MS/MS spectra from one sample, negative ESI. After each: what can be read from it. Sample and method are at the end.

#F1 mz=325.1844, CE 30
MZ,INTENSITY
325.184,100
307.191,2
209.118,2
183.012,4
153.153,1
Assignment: [M-H]- of C18H30O3S; a weak lead is Dodecylbenzenesulfonic acid, CCCCCCCCCCCCc1ccc(S(=O)(=O)O)cc1 or something close to it. Class: Benzene and substituted derivatives. A better scan would help confirm this. Estimated probability 0.57. RT 1.7 min.
Structure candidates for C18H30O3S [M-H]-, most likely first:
  Dodecylbenzenesulfonic acid, CCCCCCCCCCCCc1ccc(S(=O)(=O)O)cc1: 0.57
  2-dodecylbenzenesulfonic acid, CCCCCCCCCCCCc1ccccc1S(=O)(=O)O: 0.05
  4-dodecan-3-ylbenzenesulfonic acid, CCCCCCCCCC(CC)c1ccc(S(=O)(=O)O)cc1: 0.04
  not listed: 0.34
Annotated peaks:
  183.012 C8H7O3S-
  209.118 C12H17O3-
  325.184 C18H29O3S- precursor

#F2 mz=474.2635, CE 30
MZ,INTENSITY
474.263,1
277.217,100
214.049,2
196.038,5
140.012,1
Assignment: A weak lead: LPE 18:3, C23H42NO7P, [M-H]-. Estimated probability 0.51. RT 1.9 min.
Annotated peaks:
  196.038 C5H11NO5P-
  277.217 C18H29O2-
  474.263 C23H41NO7P- precursor

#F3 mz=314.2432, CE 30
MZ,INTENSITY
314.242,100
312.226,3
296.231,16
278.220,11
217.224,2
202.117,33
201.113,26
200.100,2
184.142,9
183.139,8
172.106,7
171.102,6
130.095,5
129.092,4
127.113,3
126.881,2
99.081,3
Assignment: Ion formula C18H33O4-; adduct and structure open. The selected precursor is its M+1 isotope peak. RT 1.8 min.

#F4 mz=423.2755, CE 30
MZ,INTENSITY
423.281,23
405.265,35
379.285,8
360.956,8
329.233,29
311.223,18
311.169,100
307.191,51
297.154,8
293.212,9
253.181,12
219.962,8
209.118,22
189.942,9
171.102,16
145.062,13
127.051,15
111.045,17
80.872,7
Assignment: Ion C24H39O6-, likely [M-H]- of C24H40O6; structure open. Estimated probability 0.79. RT 1.7 min.
Annotated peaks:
  111.045 C6H7O2-
  171.102 C9H15O3-
  209.118 C12H17O3-
  253.181 C15H25O3-
  293.212 C18H29O3-
  307.191 C18H27O4-
  311.223 C18H31O4-
  329.233 C18H33O5- (C6H6O lost)
  379.285 C23H39O4- (CO2 lost)
  405.265 C24H37O5- (H2O lost)

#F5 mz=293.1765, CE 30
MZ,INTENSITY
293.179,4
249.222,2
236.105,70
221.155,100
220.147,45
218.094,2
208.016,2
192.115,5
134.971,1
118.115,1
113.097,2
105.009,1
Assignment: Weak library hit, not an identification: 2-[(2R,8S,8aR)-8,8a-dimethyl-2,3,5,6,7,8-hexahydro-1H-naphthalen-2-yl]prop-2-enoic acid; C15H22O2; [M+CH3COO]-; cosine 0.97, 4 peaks. Formula candidates: C17H25O4-, score 0.82. The first would be C15H22O2 as [M+CH3COO]-. RT 1.8 min.

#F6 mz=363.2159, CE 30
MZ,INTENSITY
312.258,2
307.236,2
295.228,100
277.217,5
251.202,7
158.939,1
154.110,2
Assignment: Ion formula probably C19H32NaO5-. This ion alone may not settle the call. Estimated probability 0.75. RT 1.8 min.
Annotated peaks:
  251.202 C16H27O2-
  277.217 C18H29O2- (CH3NaO3 lost)
  295.228 C18H31O3- (CHNaO2 lost)

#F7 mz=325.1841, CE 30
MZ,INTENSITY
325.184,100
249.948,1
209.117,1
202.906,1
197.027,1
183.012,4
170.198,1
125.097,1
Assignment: [M-H]- of C18H30O3S; a weak lead is Dodecylbenzenesulfonic acid, CCCCCCCCCCCCc1ccc(S(=O)(=O)O)cc1 or something close to it. Class: Benzene and substituted derivatives. Estimated probability 0.61. RT 1.8 min.
Structure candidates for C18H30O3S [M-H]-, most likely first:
  Dodecylbenzenesulfonic acid, CCCCCCCCCCCCc1ccc(S(=O)(=O)O)cc1: 0.61
  4-dodecan-3-ylbenzenesulfonic acid, CCCCCCCCCC(CC)c1ccc(S(=O)(=O)O)cc1: 0.05
  2-dodecylbenzenesulfonic acid, CCCCCCCCCCCCc1ccccc1S(=O)(=O)O: 0.05
  not listed: 0.29
Annotated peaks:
  125.097 C8H13O-
  183.012 C8H7O3S-
  197.027 C9H9O3S-
  209.117 C12H17O3-
  325.184 C18H29O3S- precursor

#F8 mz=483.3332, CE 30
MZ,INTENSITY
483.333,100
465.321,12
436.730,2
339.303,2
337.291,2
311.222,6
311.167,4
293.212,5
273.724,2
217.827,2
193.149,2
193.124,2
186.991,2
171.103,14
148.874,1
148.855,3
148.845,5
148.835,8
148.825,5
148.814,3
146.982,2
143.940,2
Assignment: Ion formula C27H47O7-; adduct and structure open. A better scan would help confirm this. RT 1.7 min.

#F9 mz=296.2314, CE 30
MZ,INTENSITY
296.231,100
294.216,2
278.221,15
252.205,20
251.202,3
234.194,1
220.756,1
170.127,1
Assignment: Ion formula probably C18H31O3-. The selected precursor is its M+1 isotope peak. RT 1.7 min.

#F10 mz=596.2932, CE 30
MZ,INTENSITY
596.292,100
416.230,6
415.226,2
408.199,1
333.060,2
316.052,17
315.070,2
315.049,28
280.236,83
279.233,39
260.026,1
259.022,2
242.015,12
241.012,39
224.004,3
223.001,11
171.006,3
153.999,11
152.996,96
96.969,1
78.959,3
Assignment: Ion formula C27H48O12P-; adduct and structure open. Class: Glycerophospholipids. The selected precursor is its M+1 isotope peak. Estimated probability 0.98. RT 1.8 min.

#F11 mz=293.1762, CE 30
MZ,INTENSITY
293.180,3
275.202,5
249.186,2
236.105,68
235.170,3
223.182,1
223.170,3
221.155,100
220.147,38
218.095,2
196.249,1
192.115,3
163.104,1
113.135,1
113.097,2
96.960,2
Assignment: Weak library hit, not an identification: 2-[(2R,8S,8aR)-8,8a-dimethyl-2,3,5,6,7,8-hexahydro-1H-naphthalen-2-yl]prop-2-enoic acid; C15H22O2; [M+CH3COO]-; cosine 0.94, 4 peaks. Formula candidates: C17H25O4-, score 0.89. The first would be C15H22O2 as [M+CH3COO]-. RT 1.7 min.

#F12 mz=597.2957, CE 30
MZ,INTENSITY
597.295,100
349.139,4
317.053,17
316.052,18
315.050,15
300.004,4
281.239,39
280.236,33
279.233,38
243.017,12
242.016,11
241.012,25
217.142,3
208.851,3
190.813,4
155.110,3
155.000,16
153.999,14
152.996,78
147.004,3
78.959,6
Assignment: Ion formula probably C27H48O12P-. The selected precursor is its M+2 isotope peak. Estimated probability 0.73. RT 1.8 min.

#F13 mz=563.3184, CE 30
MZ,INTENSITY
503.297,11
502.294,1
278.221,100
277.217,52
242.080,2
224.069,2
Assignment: Ion formula C27H49NO9P-; adduct and structure open. The selected precursor is its M+1 isotope peak. RT 1.8 min.

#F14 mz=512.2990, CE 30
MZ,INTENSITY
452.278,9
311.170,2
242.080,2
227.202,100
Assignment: A weak lead: LPC 14:0, C22H46NO7P, [M+HCOO]-. Estimated probability 0.67. RT 1.7 min.
Annotated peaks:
  227.202 C14H27O2-
  452.278 C21H43NO7P- (C2H4O2 lost)

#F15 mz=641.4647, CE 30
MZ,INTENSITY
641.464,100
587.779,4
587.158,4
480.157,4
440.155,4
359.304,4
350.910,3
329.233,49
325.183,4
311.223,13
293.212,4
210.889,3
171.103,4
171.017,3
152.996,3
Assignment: Ion formula probably C36H65O9-. A better scan would help confirm this. Estimated probability 0.75. RT 1.7 min.
Annotated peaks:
  171.103 C9H15O3-
  293.212 C18H29O3-
  311.223 C18H31O4-
  325.183 C21H25O3-
  329.233 C18H33O5-
  641.464 C36H65O9- precursor

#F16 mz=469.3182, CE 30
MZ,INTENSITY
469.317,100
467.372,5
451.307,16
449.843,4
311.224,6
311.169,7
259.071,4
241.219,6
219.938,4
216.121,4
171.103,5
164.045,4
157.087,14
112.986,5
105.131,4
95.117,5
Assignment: Ion formula probably C26H45O7-. Estimated probability 0.80. RT 1.7 min.
Structure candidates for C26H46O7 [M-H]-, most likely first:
  CCC(O)CCC(C)C1CC(O)C2(O)C1(C)CCC1C3(C)CCC(O)C(O)C3C(O)CC12O: 0.11
  not listed: 0.89
Annotated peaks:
  157.087 C8H13O3-
  171.103 C9H15O3-
  241.219 C15H29O2-
  311.224 C18H31O4-
  451.307 C26H43O6- (H2O lost)
  469.317 C26H45O7- precursor

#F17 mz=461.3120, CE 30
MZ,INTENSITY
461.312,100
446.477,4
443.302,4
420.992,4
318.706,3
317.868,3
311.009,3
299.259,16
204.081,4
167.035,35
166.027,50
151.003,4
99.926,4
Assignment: Ion C24H45O8-, likely [M-H]- of C24H46O8; structure open. Estimated probability 0.85. RT 1.7 min.
Annotated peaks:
  166.027 C8H6O4-•
  167.035 C8H7O4-
  299.259 C18H35O3-
  443.302 C24H43O7- (H2O lost)
  461.312 C24H45O8- precursor

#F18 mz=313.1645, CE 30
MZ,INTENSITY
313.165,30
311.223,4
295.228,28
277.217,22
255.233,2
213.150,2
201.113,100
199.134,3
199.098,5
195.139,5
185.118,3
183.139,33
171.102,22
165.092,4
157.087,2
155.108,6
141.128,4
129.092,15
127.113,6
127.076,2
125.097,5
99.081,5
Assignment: Ion formula probably C16H25O6-. Estimated probability 0.65. The spectrum may be mixed. RT 1.8 min.
Annotated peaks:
  99.081 C6H11O-
  125.097 C8H13O-
  127.113 C8H15O-
  129.092 C7H13O2-
  141.128 C9H17O-
  155.108 C9H15O2-
  171.102 C9H15O3-
  183.139 C11H19O2-
  195.139 C12H19O2-
  199.098 C10H15O4-
  201.113 C10H17O4-
  313.165 C16H25O6- precursor

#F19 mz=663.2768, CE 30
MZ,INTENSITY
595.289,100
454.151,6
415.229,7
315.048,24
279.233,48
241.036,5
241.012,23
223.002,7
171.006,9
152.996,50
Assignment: A weak lead: LPI 18:2, C27H49O12P, [M-H+HCOONa]-. This ion alone may not settle the call. Estimated probability 0.50. RT 1.8 min.
Annotated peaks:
  241.036 C10H9O7-
  279.233 C18H31O2-
  415.229 C19H36NaO8-

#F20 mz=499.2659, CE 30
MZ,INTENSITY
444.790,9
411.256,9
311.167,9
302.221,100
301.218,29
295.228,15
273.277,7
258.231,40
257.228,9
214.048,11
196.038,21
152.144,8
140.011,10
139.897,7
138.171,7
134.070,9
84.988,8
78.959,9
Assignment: Ion formula probably C25H41NO7P-. The selected precursor is its M+1 isotope peak. RT 1.8 min.

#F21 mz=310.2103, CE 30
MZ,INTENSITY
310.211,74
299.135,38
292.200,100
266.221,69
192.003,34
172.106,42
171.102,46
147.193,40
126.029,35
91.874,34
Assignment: Ion formula probably C18H29O4-. The selected precursor is its M+1 isotope peak. RT 1.7 min.

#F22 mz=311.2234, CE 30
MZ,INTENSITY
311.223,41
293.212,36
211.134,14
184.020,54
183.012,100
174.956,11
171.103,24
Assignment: Ion formula C18H31O4-; adduct and structure open. The spectrum may be mixed. RT 1.8 min.

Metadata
Organism or sample type: Helicoverpa armigera
Mass spectrometer: Thermo Fusion Tribrid Orbitrap
Preparation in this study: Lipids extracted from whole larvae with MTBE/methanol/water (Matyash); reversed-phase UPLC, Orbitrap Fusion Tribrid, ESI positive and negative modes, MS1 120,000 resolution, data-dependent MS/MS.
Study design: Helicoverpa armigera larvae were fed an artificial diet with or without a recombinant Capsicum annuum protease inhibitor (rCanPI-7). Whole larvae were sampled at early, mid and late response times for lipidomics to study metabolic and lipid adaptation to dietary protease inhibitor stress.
Material: whole larvae
Time: late response (48 h)
Method: negative mode
Medium: artificial diet
Treatment: artificial diet (control)
Data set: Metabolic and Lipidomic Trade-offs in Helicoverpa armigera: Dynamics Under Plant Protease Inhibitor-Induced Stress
